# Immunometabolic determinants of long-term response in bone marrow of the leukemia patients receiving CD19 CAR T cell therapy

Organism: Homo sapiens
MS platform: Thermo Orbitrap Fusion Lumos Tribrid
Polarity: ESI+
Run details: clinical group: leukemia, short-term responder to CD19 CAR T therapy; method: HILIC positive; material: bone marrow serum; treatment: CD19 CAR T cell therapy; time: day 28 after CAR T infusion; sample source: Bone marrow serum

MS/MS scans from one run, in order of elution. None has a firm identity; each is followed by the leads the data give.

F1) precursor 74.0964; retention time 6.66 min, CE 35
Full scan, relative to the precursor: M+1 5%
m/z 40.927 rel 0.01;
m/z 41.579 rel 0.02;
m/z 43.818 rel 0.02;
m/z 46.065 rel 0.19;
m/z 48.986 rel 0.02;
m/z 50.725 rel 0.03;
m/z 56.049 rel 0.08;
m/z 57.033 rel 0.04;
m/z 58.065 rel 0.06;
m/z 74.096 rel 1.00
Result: Composition C4H12N+; not identified further. This scan alone may not settle the call. Confidence 0.98.
Peak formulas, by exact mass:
46.065 C2H8N+
58.065 C3H8N+
74.096 C4H12N+ (precursor)

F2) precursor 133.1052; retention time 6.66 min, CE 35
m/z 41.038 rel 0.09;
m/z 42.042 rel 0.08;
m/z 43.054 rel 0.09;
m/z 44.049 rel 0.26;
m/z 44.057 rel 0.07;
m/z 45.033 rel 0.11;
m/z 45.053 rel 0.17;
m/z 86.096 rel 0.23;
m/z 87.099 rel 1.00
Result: Composition C6H14NO2+; not identified further. The selected precursor is its M+1 isotope peak.

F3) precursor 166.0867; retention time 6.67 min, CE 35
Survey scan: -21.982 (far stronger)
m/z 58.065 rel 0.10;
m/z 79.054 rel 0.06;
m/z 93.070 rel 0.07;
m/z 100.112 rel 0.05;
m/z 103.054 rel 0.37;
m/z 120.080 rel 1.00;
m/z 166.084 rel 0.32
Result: Neutral losses: CH2O2 to 120.080. Small ions: 120.080 C8H10N+, 103.054 C8H7+, 100.112 C6H14N+, 93.070 C7H9+, 79.054 C6H7+, 58.065 C3H8N+.

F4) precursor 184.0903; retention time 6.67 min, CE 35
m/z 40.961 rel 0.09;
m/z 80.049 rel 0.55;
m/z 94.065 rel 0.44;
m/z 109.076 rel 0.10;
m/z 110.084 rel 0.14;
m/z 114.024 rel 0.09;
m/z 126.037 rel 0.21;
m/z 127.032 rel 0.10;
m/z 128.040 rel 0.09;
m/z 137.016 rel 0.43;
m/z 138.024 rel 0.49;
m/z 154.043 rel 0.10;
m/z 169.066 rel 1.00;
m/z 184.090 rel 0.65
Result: Likely formula C8H13N3S ([M+H]+, ion C8H14N3S+). Confidence 0.72.
Peak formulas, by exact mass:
80.049 C5H6N+
94.065 C6H8N+
109.076 C6H9N2+
126.037 C6H8NS+
127.032 C5H7N2S+
138.024 C6H6N2S+•
154.043 C6H8N3S+
169.066 C7H11N3S+•
184.090 C8H14N3S+ (precursor)

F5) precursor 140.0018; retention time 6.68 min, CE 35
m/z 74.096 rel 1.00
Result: Likely inorganic or metal-containing ion. This scan alone may not settle the call. Confidence 0.78. The spectrum may be mixed.

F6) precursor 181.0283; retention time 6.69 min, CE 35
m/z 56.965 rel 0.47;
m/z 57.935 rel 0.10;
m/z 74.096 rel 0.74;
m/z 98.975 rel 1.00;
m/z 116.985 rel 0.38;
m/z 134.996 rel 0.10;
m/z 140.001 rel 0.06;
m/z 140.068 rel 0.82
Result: Likely inorganic or metal-containing ion. This scan alone may not settle the call. Confidence 0.78.

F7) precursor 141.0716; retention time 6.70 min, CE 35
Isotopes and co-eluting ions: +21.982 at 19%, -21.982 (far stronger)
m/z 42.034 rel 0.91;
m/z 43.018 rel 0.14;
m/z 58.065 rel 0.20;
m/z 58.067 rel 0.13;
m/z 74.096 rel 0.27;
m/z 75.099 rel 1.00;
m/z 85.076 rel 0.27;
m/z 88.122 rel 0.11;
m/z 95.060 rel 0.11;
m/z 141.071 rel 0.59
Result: No confident match or formula.

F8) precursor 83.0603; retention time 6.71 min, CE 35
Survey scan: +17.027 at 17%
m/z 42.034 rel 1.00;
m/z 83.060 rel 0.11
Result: Composition C4H7N2+; not identified further. Confidence 0.99.
Peak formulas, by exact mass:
42.034 C2H4N+
83.060 C4H7N2+ (precursor)

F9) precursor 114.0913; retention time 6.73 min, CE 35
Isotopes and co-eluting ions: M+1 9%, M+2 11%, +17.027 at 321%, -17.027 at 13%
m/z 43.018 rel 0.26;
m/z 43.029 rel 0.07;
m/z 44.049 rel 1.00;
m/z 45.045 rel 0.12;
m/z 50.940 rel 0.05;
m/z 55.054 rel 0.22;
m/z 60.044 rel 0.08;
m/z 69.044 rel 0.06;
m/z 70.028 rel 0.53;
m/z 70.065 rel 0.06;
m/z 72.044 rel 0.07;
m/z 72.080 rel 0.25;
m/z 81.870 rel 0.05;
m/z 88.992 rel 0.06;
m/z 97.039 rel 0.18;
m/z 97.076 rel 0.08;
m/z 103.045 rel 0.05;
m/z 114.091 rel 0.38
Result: Likely formula C6H11NO ([M+H]+, ion C6H12NO+). Confidence 0.78.
Peak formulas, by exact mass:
43.018 C2H3O+
44.049 C2H6N+
55.054 C4H7+
60.044 C2H6NO+
70.028 C3H4NO+
70.065 C4H8N+
72.044 C3H6NO+
72.080 C4H10N+
114.091 C6H12NO+ (precursor)

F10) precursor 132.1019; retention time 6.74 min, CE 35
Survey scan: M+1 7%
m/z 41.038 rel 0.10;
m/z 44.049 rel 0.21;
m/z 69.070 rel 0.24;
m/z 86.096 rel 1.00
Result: [M+H]+ of C6H13NO2; probably Leucine, CC(C)CC(N)C(=O)O or a near isomer. Class: Carboxylic acids and derivatives. Confidence 0.78.
Peak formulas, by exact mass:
41.038 C3H5+
44.049 C2H6N+
69.070 C5H9+
86.096 C5H12N+
Ranked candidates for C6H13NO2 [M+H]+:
0.41 Leucine, CC(C)CC(N)C(=O)O
0.59 other

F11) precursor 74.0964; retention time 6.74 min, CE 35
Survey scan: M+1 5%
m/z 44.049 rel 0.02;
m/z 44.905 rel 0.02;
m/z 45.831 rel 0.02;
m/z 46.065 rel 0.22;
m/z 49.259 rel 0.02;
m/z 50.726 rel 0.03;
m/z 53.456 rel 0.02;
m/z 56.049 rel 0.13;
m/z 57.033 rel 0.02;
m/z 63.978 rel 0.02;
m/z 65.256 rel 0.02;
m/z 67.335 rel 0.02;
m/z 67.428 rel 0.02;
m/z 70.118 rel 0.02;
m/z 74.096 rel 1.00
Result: Composition C4H12N+; not identified further. Class: Organonitrogen compounds. Confidence 1.00.
Peak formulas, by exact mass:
44.049 C2H6N+
46.065 C2H8N+
74.096 C4H12N+ (precursor)

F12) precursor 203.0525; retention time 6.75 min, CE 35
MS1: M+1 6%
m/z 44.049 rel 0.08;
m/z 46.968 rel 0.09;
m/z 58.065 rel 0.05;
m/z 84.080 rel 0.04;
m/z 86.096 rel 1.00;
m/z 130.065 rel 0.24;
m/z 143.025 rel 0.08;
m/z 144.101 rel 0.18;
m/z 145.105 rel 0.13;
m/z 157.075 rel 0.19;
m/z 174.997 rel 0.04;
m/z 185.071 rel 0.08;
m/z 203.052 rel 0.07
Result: Small ions: 130.065 C9H8N+, 44.049 C2H6N+.

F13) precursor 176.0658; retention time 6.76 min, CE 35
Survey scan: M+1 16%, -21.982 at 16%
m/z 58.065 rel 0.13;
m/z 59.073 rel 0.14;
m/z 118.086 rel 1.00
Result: No confident match or formula.

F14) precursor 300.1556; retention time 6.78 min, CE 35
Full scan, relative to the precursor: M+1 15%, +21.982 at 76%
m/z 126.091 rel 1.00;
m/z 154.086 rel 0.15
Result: Best ion formula, uncertain: C13H22N3O5+. Confidence 0.61.
Peak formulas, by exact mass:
126.091 C7H12NO+
154.086 C8H12NO2+
Ranked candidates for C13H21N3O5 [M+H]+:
0.13 CCC(C(=O)NC(CCC(N)=O)C(=O)O)N1CCCC1=O (in silico)
0.87 other

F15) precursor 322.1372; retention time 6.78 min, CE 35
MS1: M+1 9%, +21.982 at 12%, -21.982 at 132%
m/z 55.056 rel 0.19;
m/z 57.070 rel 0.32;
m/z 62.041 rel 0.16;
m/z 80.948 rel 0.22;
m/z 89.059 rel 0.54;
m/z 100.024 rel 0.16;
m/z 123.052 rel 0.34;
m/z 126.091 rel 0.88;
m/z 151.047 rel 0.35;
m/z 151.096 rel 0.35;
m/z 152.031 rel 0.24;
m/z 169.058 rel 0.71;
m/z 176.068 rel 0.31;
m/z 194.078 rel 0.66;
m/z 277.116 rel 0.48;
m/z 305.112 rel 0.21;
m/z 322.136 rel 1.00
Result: Best ion formula, uncertain: C13H21N3NaO5+. Confidence 0.70.
Peak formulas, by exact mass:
57.070 C4H9+
89.059 C4H9O2+
123.052 C4H8N2NaO+
126.091 C7H12NO+
151.047 C5H8N2NaO2+
151.096 C6H15O4+
169.058 C5H10N2NaO3+
176.068 C8H11NNaO2+
194.078 C8H13NNaO3+
277.116 C12H18N2NaO4+
322.136 C13H21N3NaO5+ (precursor)

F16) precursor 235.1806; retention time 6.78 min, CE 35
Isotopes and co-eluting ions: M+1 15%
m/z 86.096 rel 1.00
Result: Likely formula C14H22N2O ([M+H]+, ion C14H23N2O+). Confidence 0.99.
Peak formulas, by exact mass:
86.096 C5H12N+

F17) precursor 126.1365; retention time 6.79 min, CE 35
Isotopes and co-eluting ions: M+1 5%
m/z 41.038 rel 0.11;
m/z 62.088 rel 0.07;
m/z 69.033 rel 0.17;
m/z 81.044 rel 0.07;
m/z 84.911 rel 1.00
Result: No annotation.

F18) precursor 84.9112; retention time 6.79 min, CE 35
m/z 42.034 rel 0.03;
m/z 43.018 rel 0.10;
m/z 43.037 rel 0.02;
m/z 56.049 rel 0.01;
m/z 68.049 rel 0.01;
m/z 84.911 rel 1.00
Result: No confident match or formula.

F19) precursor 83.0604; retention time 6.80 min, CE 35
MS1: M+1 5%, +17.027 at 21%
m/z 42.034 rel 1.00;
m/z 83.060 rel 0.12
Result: Composition C4H7N2+; not identified further. Confidence 0.99.
Peak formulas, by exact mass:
42.034 C2H4N+
83.060 C4H7N2+ (precursor)

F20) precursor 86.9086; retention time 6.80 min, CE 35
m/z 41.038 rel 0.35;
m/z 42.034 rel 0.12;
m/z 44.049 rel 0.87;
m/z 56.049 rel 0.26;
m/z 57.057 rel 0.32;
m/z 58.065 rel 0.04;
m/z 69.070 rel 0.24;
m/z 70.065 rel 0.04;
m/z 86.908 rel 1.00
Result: No annotation.

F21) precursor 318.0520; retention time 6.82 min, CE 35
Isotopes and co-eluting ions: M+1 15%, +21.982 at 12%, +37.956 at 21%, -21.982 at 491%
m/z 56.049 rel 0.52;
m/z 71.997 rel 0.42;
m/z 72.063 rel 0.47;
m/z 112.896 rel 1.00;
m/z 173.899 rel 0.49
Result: Composition C12H13N3NaO4S+; not identified further. Another ion of the same compound would help confirm this. Some main peaks are unassigned, so the spectrum may be mixed.

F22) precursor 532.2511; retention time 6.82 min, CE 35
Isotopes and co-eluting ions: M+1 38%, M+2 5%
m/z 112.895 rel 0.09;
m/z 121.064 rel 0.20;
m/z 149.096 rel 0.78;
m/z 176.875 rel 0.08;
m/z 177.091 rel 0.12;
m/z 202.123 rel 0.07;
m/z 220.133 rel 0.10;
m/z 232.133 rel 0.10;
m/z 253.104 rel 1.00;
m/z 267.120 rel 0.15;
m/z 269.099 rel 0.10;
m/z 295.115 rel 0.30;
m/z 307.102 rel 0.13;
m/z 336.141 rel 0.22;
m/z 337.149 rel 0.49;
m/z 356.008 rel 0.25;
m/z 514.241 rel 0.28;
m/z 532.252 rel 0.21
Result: Formula candidates: C26H39NNaO9+, score 0.60. If right, neutral C26H39NO9, [M+Na]+. If C26H39NNaO9+: peaks explained: 514.241 C26H37NNaO8+, 336.141 C15H23NNaO6+, 307.102 C12H19O9+, 269.099 C11H18NaO6+, 267.120 C12H20NaO5+, 253.104 C11H18NaO5+, 232.133 C14H18NO2+, 220.133 C13H18NO2+, 202.123 C13H16NO+, 177.091 C11H13O2+, 149.096 C10H13O+, 121.064 C8H9O+.

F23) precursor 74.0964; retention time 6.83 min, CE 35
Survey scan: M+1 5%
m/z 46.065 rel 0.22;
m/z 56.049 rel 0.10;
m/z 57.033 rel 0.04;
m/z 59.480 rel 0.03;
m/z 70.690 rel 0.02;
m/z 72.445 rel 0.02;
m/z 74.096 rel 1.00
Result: Composition C4H12N+; not identified further. Confidence 1.00.
Peak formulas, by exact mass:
46.065 C2H8N+
74.096 C4H12N+ (precursor)

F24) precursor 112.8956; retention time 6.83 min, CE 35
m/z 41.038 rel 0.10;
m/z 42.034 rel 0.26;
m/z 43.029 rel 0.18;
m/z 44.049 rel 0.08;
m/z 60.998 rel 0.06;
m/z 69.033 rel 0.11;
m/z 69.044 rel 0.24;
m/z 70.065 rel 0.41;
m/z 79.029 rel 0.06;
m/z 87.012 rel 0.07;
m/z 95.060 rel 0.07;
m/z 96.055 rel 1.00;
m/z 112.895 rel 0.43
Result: No confident match or formula.

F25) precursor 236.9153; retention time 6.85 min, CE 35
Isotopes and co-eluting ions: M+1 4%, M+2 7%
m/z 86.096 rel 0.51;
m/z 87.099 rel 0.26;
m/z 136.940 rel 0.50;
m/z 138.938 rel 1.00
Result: Neutral losses: H3PO4 to 138.938.
